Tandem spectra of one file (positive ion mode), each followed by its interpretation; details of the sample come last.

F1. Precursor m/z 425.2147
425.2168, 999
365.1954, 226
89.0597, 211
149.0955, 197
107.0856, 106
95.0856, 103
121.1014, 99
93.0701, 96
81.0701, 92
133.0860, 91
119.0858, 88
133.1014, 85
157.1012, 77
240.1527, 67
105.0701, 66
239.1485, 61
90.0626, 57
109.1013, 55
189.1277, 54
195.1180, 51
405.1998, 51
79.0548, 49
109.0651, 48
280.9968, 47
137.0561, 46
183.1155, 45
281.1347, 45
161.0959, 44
Best ion formula, uncertain: C20H34NaO8+. Elutes at 10.8 min.
Annotated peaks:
  425.2168 = C20H34NaO8+ precursor
  365.1954 = C20H29O6+
  239.1485 = C10H23O6+
  189.1277 = C13H17O+
  161.0959 = C11H13O+
  157.1012 = C12H13+
  149.0955 = C10H13O+
  121.1014 = C9H13+
  119.0858 = C9H11+
  109.1013 = C8H13+
  109.0651 = C7H9O+
  107.0856 = C8H11+
  105.0701 = C8H9+
  95.0856 = C7H11+
  93.0701 = C7H9+
  89.0597 = C4H9O2+
  81.0701 = C6H9+
  79.0548 = C6H7+

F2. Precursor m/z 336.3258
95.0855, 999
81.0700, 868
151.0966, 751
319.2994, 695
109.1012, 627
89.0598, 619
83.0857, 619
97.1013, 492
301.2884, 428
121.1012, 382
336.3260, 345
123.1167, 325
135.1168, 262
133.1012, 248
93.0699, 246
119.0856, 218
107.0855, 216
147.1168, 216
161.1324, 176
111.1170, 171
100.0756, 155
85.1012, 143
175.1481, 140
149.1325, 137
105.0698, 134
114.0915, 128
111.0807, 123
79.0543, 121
Best ion formula, uncertain: C22H42NO+. Elutes at 10.8 min.
Annotated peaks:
  336.3260 = C22H42NO+ precursor
  319.2994 = C22H39O+
  301.2884 = C22H37+
  175.1481 = C13H19+
  161.1324 = C12H17+
  149.1325 = C11H17+
  147.1168 = C11H15+
  135.1168 = C10H15+
  123.1167 = C9H15+
  121.1012 = C9H13+
  119.0856 = C9H11+
  114.0915 = C6H12NO+
  111.1170 = C8H15+
  111.0807 = C7H11O+
  109.1012 = C8H13+
  107.0855 = C8H11+
  105.0698 = C8H9+
  100.0756 = C5H10NO+
  97.1013 = C7H13+
  95.0855 = C7H11+
  93.0699 = C7H9+
  85.1012 = C6H13+
  83.0857 = C6H11+
  81.0700 = C6H9+
  79.0543 = C6H7+

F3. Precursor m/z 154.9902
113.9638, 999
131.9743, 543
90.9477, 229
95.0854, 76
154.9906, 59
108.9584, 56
Probably not a sample metabolite as such: iron adduct ion, FeC4H7N2O+. Elutes at 10.8 min.

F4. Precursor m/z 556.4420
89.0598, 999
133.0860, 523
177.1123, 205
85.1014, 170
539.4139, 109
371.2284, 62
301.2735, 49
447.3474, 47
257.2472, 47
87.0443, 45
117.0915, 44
[M+NH4]+ of C28H58O9; a weak lead is Octaethylene glycol monododecyl ether, CCCCCCCCCCCCOCCOCCOCCOCCOCCOCCOCCOCCO or something close to it. Class: Organooxygen compounds. Elutes at 10.9 min.
Possible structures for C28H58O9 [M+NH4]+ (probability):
  Octaethylene glycol monododecyl ether, CCCCCCCCCCCCOCCOCCOCCOCCOCCOCCOCCOCCO 58%
  something else 42%
Annotated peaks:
  539.4139 = C28H59O9+
  371.2284 = C16H35O9+
  301.2735 = C18H37O3+
  257.2472 = C16H33O2+
  177.1123 = C8H17O4+
  117.0915 = C6H13O2+
  89.0598 = C4H9O2+
  87.0443 = C4H7O2+
  85.1014 = C6H13+

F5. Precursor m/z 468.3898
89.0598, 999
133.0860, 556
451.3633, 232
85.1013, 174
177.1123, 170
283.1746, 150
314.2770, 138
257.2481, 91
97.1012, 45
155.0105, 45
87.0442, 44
Likely formula C24H50O7 ([M+NH4]+, ion C24H54NO7+). Class: Organooxygen compounds. Elutes at 10.9 min.
Possible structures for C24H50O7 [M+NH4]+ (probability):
  Hexaethylene glycol monododecyl ether, CCCCCCCCCCCCOCCOCCOCCOCCOCCOCCO 38%
  CCCCCCCCCCC(C)OCCOCCOCCOCCOCCOCCO (in silico) 5%
  something else 57%
Annotated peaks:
  451.3633 = C24H51O7+
  283.1746 = C12H27O7+
  257.2481 = C16H33O2+
  97.1012 = C7H13+
  87.0442 = C4H7O2+
  85.1013 = C6H13+

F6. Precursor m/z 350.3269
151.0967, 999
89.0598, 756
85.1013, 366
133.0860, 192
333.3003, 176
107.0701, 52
[M+NH4]+ of C19H40O4; a weak lead is 2-[2-(2-tridecoxyethoxy)ethoxy]ethanol, CCCCCCCCCCCCCOCCOCCOCCO or something close to it. Class: Organooxygen compounds. Elutes at 10.9 min.
Possible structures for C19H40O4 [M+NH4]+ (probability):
  2-[2-(2-tridecoxyethoxy)ethoxy]ethanol, CCCCCCCCCCCCCOCCOCCOCCO 57%
  something else 43%
Annotated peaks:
  333.3003 = C19H41O4+
  151.0967 = C6H15O4+
  107.0701 = C4H11O3+
  85.1013 = C6H13+

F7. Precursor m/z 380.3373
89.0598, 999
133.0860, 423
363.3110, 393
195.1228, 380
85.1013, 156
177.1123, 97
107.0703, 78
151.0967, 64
[M+NH4]+ of C20H42O5; probably 3,6,9,12-Tetraoxatetracosan-1-ol, CCCCCCCCCCCCOCCOCCOCCOCCO or a near isomer. Class: Organooxygen compounds. Elutes at 10.9 min.
Possible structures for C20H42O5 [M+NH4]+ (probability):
  3,6,9,12-Tetraoxatetracosan-1-ol, CCCCCCCCCCCCOCCOCCOCCOCCO 83%
  2-[2-[2-[2-(3-methylundecoxy)ethoxy]ethoxy]ethoxy]ethanol, CCCCCCCCC(C)CCOCCOCCOCCOCCO 6%
  something else 11%
Annotated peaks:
  363.3110 = C20H43O5+
  195.1228 = C8H19O5+
  151.0967 = C6H15O4+
  107.0703 = C4H11O3+
  85.1013 = C6H13+

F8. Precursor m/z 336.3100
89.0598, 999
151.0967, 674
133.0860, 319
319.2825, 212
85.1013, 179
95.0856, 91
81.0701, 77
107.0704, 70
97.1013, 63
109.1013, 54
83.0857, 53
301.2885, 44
[M+NH4]+ of C18H38O4; probably Triethylene Glycol Monododecyl Ether, CCCCCCCCCCCCOCCOCCOCCO or a near isomer. Elutes at 10.9 min.
Possible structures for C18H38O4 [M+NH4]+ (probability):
  Triethylene Glycol Monododecyl Ether, CCCCCCCCCCCCOCCOCCOCCO 71%
  2-[2-[2-(10-methylundecoxy)ethoxy]ethoxy]ethanol, CC(C)CCCCCCCCCOCCOCCOCCO 6%
  2-[2-[2-(3-methylundecoxy)ethoxy]ethoxy]ethanol, CCCCCCCCC(C)CCOCCOCCOCCO 5%
  2-[2-[2-(9-methylundecoxy)ethoxy]ethoxy]ethanol, CCC(C)CCCCCCCCOCCOCCOCCO 4%
  2-[2-[2-(5-methylundecoxy)ethoxy]ethoxy]ethanol, CCCCCCC(C)CCCCOCCOCCOCCO 3%
  something else 11%
Annotated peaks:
  151.0967 = C6H15O4+
  109.1013 = C8H13+
  107.0704 = C4H11O3+
  97.1013 = C7H13+
  95.0856 = C7H11+
  85.1013 = C6H13+
  83.0857 = C6H11+
  81.0701 = C6H9+

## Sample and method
Source given for the study: environmental samples
MS platform: Q Exactive
Study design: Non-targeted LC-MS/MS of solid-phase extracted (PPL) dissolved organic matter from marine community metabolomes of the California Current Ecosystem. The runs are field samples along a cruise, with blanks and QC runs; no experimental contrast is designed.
Sample: method: C18 reverse phase, positive ESI, Q Exactive; latitude and longitude as deposited: 34.85 N, 121.57 W; extract: PPL solid-phase extraction, methanol elution; material: seawater dissolved organic matter
Project: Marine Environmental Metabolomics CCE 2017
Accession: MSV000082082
